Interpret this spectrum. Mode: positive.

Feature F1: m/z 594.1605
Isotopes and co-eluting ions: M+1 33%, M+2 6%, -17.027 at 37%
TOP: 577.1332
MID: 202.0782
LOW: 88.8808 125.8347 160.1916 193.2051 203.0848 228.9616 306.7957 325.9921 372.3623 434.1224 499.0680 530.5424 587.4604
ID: Tentative composition C30H28NO12+. This scan alone may not settle the call. tR 171 s. CE 23.
Peak assignments: m/z 577.1332 C30H25O12+ (loss of NH3); m/z 202.0782 C16H10+•

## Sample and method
Source: Homo sapiens
MS platform: Thermo Orbitrap Exploris 240
Sample: strain: HFF-hTERT fibroblasts; treatment: HCMV infection (TB40/E-GFP); time: 72 hours post infection; material: cultured fibroblast cells; sample source: Primary human fibroblast cells (HFF)
Project: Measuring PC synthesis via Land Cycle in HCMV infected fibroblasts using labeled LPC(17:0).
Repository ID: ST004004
